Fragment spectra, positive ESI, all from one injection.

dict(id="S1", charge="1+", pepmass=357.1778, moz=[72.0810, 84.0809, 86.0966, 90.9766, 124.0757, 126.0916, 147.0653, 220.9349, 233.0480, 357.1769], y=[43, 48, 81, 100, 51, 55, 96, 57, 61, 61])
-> Fragments with one fitting formula: 147.0653 C6H11O4+, 126.0916 C7H12NO+, 124.0757 C7H10NO+, 86.0966 C5H12N+, 84.0809 C5H10N+, 72.0810 C4H10N+. Commonly read as 86.0966 (leucine or isoleucine immonium), 84.0809 (lysine or pipecolate immonium), though other structures fit. RT = 240 s

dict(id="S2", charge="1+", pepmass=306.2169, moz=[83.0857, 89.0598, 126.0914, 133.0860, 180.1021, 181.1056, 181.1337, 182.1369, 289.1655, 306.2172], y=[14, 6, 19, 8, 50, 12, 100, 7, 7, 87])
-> Fragments with one fitting formula: 126.0914 C7H12NO+, 89.0598 C4H9O2+, 83.0857 C6H11+. Tentative formulas, best first: C17H28N3O2+ (75% of fragment height). RT = 241 s

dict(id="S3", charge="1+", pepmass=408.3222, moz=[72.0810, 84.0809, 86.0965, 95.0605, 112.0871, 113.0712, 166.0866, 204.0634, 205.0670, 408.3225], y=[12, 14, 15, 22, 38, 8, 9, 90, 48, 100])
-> Best ion formula, uncertain: C23H42N3O3+. This scan alone may not settle the call. RT = 241 s

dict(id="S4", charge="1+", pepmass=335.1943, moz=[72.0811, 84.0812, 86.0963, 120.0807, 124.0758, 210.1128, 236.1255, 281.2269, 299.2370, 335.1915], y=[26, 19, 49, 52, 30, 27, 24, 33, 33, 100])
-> Fragments with one fitting formula: 124.0758 C7H10NO+, 120.0807 C8H10N+, 86.0963 C5H12N+, 84.0812 C5H10N+, 72.0811 C4H10N+. Commonly read as 120.0807 (phenylalanine immonium), 86.0963 (leucine or isoleucine immonium), 84.0812 (lysine or pipecolate immonium), though other structures fit. RT = 244 s

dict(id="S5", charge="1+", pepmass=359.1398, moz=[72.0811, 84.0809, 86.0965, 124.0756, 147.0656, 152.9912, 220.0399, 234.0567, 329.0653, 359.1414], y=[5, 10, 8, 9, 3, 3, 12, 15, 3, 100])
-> Fragments with one fitting formula: 124.0756 C7H10NO+, 86.0965 C5H12N+, 84.0809 C5H10N+, 72.0811 C4H10N+. Commonly read as 86.0965 (leucine or isoleucine immonium), 84.0809 (lysine or pipecolate immonium), though other structures fit. Tentative formulas, best first: C17H24N2NaO3S+ (84% of fragment height). RT = 246 s

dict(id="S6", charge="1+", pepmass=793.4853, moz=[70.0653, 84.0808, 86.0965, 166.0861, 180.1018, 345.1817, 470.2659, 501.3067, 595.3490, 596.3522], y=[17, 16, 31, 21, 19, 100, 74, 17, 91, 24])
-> Fragments with one fitting formula: 86.0965 C5H12N+, 84.0808 C5H10N+, 70.0653 C4H8N+. Commonly read as 86.0965 (leucine or isoleucine immonium), 84.0808 (lysine or pipecolate immonium), 70.0653 (proline immonium), though other structures fit. RT = 249 s

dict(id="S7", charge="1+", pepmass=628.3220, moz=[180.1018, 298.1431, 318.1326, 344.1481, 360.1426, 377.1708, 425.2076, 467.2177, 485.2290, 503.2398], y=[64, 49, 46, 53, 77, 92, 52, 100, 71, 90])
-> Tentative formulas, best first: C33H46N3O9+ (96% of fragment height). RT = 253 s

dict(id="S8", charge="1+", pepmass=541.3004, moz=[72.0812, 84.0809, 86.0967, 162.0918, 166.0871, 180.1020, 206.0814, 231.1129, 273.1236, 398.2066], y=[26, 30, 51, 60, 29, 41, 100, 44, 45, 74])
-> Fragments with one fitting formula: 86.0967 C5H12N+, 84.0809 C5H10N+, 72.0812 C4H10N+. Commonly read as 86.0967 (leucine or isoleucine immonium), 84.0809 (lysine or pipecolate immonium), though other structures fit. RT = 253 s

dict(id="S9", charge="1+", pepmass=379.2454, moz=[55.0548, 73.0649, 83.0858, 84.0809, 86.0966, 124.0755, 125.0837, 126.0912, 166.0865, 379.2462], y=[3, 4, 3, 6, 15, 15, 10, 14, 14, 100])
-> Fragments with one fitting formula: 126.0912 C7H12NO+, 124.0755 C7H10NO+, 86.0966 C5H12N+, 84.0809 C5H10N+, 83.0858 C6H11+, 73.0649 C4H9O+, 55.0548 C4H7+. Commonly read as 86.0966 (leucine or isoleucine immonium), 84.0809 (lysine or pipecolate immonium), though other structures fit. RT = 255 s

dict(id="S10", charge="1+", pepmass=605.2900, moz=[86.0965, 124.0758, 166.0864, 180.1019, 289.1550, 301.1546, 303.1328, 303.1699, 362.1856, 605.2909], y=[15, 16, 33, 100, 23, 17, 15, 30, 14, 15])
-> Fragments with one fitting formula: 124.0758 C7H10NO+, 86.0965 C5H12N+. Commonly read as 86.0965 (leucine or isoleucine immonium), though other structures fit. RT = 258 s

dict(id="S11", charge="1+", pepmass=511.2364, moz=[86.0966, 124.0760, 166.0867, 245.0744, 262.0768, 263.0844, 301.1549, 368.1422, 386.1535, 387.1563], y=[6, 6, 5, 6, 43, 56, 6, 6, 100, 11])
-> Fragments with one fitting formula: 124.0760 C7H10NO+, 86.0966 C5H12N+. RT = 259 s

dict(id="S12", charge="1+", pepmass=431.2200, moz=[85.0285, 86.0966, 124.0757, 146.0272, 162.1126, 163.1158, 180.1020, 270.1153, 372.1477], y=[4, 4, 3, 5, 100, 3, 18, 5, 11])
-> Precursor loses C3H9N to 372.1477. Fragments with one fitting formula: 162.1126 C7H16NO3+. Tentative formulas, best first: C20H35N2O6S+ (97% of fragment height). RT = 260 s

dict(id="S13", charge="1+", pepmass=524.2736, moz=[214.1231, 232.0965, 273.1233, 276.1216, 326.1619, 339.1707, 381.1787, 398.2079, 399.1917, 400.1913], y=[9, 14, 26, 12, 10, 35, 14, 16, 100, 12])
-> Not annotated. RT = 260 s

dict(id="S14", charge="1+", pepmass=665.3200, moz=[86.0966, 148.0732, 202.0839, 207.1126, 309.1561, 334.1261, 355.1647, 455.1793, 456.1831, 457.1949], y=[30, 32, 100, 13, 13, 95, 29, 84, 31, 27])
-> Fragments with one fitting formula: 86.0966 C5H12N+. RT = 262 s

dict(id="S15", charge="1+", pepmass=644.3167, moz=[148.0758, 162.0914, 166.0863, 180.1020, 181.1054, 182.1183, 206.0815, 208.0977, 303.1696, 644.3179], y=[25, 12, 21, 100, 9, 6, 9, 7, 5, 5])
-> Tentative formulas, best first: C33H46N3O10+ (100% of fragment height). RT = 262 s

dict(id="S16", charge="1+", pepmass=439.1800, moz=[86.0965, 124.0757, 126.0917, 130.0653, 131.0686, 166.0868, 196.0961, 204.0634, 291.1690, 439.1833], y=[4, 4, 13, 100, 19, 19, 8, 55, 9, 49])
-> Fragments with one fitting formula: 166.0868 C9H12NO2+, 130.0653 C9H8N+, 126.0917 C7H12NO+. Commonly read as 130.0653 (indole methylene), though other structures fit. Tentative formulas, best first: C17H28N4NaO8+ (98% of fragment height). RT = 263 s

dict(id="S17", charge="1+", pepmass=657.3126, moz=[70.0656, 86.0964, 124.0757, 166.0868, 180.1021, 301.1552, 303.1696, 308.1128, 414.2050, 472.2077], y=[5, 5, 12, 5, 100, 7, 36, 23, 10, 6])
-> Fragments with one fitting formula: 166.0868 C9H12NO2+, 124.0757 C7H10NO+, 70.0656 C4H8N+. RT = 264 s

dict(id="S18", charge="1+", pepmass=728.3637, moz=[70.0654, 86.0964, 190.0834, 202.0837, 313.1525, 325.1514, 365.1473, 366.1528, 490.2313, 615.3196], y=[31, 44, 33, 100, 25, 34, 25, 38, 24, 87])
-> Fragments with one fitting formula: 86.0964 C5H12N+, 70.0654 C4H8N+. Commonly read as 86.0964 (leucine or isoleucine immonium), 70.0654 (proline immonium), though other structures fit. RT = 266 s

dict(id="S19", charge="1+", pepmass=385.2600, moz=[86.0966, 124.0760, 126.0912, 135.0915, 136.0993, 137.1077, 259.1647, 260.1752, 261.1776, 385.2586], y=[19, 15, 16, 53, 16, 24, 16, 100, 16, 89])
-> Fragments with one fitting formula: 137.1077 C8H13N2+, 135.0915 C8H11N2+, 126.0912 C7H12NO+, 124.0760 C7H10NO+, 86.0966 C5H12N+. Commonly read as 86.0966 (leucine or isoleucine immonium), though other structures fit. Tentative formulas, best first: C22H33N4O2+ (73% of fragment height). RT = 267 s

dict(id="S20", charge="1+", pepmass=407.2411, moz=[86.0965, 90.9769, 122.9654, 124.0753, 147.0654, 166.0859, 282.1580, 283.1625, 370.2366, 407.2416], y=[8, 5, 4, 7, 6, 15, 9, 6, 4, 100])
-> Fragments with one fitting formula: 147.0654 C6H11O4+, 86.0965 C5H12N+. Commonly read as 86.0965 (leucine or isoleucine immonium), though other structures fit. RT = 268 s

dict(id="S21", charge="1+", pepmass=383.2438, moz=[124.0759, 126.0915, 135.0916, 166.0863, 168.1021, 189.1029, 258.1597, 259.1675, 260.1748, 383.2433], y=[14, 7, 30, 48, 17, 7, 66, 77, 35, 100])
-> Fragments with one fitting formula: 135.0916 C8H11N2+, 126.0915 C7H12NO+, 124.0759 C7H10NO+. Tentative formulas, best first: C22H31N4O2+ (89% of fragment height). RT = 268 s

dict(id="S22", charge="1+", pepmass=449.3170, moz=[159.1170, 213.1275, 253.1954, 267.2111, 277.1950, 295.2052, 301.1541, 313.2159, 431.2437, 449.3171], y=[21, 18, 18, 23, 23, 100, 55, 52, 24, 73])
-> Fragments with one fitting formula: 159.1170 C12H15+. RT = 269 s

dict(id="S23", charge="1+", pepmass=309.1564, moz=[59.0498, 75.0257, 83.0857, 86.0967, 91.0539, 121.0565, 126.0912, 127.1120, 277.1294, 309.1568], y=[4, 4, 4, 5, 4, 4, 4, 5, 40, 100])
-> Precursor loses CH4O to 277.1294. Fragments with one fitting formula: 127.1120 C8H15O+, 126.0912 C7H12NO+, 91.0539 C7H7+, 86.0967 C5H12N+, 83.0857 C6H11+, 59.0498 C3H7O+. Tentative formulas, best first: C14H21N4O4+ (83% of fragment height). RT = 270 s

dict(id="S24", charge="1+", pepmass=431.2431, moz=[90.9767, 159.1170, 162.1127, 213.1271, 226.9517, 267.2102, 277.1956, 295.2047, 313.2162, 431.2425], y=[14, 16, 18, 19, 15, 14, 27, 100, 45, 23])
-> Best ion formula, uncertain: C25H35O6+. Confidence 0.88. RT = 271 s.
Assigned peaks: 159.1170 C12H15+; 213.1271 C15H17O+; 267.2102 C20H27+; 277.1956 C21H25+; 295.2047 C21H27O+; 313.2162 C21H29O2+; 431.2425 C25H35O6+ (precursor)

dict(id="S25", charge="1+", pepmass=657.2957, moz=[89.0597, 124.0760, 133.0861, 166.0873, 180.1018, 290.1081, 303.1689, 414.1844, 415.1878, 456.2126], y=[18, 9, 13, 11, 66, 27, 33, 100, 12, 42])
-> Fragments with one fitting formula: 133.0861 C6H13O3+, 124.0760 C7H10NO+, 89.0597 C4H9O2+. Commonly read as 89.0597 (polyethylene glycol unit), though other structures fit. RT = 273 s

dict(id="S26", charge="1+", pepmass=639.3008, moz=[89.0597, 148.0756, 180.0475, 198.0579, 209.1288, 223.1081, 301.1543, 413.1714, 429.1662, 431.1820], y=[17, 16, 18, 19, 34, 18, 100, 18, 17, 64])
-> Fragments with one fitting formula: 89.0597 C4H9O2+. Commonly read as 89.0597 (polyethylene glycol unit), though other structures fit. RT = 274 s

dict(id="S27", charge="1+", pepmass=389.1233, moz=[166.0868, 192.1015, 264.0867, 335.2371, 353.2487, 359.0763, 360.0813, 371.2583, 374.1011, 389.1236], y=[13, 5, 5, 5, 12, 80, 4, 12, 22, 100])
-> Artemetin, COc1ccc(-c2oc3cc(OC)c(OC)c(O)c3c(=O)c2OC)cc1OC or a close isomer (C20H20O8, [M+H]+). This scan alone may not settle the call. Confidence 0.93. RT = 274 s.
Assigned peaks: 359.0763 C18H15O8+; 374.1011 C19H18O8+•; 389.1236 C20H21O8+ (precursor)
Possible structures for C20H20O8 [M+H]+ (probability): 11% Artemetin, COc1ccc(-c2oc3cc(OC)c(OC)c(O)c3c(=O)c2OC)cc1OC; 89% not listed

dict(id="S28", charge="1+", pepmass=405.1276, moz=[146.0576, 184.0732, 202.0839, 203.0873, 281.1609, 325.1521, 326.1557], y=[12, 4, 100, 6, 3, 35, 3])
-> Tentative formulas, best first: C18H26N2NaO3S2+ (94% of fragment height). RT = 275 s

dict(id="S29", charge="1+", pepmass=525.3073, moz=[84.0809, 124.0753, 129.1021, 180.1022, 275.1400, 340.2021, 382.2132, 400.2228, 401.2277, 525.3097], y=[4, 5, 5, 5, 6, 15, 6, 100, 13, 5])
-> Best ion formula, uncertain: C29H41N4O5+. Confidence 0.68. RT = 277 s.
Assigned peaks: 84.0809 C5H10N+; 124.0753 C7H10NO+; 129.1021 C6H13N2O+; 180.1022 C10H14NO2+; 275.1400 C15H19N2O3+; 340.2021 C20H26N3O2+; 382.2132 C22H28N3O3+; 400.2228 C22H30N3O4+; 525.3097 C29H41N4O5+ (precursor)
Possible structures for C29H40N4O5 [M+H]+ (probability): 11% COc1ccc(-c2cnc3c(c2)C(=O)N(C(C)CO)CC(C)C(CN(C)C(=O)NC2CCCCC2)O3)cc1; 8% COc1cccc(-c2cnc3c(c2)C(=O)N(C(C)CO)CC(C)C(CN(C)C(=O)NC2CCCCC2)O3)c1; 81% not listed

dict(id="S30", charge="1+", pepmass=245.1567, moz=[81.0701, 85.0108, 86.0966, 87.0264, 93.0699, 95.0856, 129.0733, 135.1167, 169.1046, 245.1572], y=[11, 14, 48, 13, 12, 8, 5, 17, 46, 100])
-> Fragments with one fitting formula: 95.0856 C7H11+, 86.0966 C5H12N+, 81.0701 C6H9+. Commonly read as 86.0966 (leucine or isoleucine immonium), though other structures fit. RT = 279 s

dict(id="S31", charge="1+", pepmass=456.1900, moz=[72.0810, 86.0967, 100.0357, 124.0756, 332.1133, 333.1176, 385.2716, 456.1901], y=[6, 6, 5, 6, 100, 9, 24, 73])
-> Fragments with one fitting formula: 124.0756 C7H10NO+, 86.0967 C5H12N+, 72.0810 C4H10N+. RT = 283 s

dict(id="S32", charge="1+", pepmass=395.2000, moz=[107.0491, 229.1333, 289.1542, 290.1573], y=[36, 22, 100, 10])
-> Tentative formulas, best first: C20H31N2O4S+ (85% of fragment height). If right, neutral C20H30N2O4S, [M+H]+. Assuming C20H31N2O4S+: main product ions: 289.1542 C16H21N2O3+, 229.1333 C14H17N2O+, 107.0491 C7H7O+. RT = 284 s

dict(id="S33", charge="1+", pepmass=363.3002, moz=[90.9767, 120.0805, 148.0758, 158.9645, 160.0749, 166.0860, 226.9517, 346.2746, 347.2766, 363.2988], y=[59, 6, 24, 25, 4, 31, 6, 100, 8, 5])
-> Best ion formula, uncertain: C22H39N2O2+. Confidence 0.83. RT = 284 s.
Assigned peaks: 120.0805 C8H10N+; 148.0758 C9H10NO+; 160.0749 C10H10NO+; 166.0860 C9H12NO2+; 346.2746 C22H36NO2+; 363.2988 C22H39N2O2+ (precursor)

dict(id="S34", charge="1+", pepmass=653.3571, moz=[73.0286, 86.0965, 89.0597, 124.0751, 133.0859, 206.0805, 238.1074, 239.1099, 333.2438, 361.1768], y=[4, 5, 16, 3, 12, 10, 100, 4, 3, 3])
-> Fragments with one fitting formula: 133.0859 C6H13O3+, 89.0597 C4H9O2+. Commonly read as 89.0597 (polyethylene glycol unit), though other structures fit. RT = 285 s

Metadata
Source: Homo sapiens
Acquired on: Q Exactive
Preparation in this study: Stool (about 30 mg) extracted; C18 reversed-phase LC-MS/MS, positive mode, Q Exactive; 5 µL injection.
Material: feces
Clinical group: inflammatory bowel disease
Method: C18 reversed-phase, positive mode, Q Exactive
Study: SEED - Hyperbaric
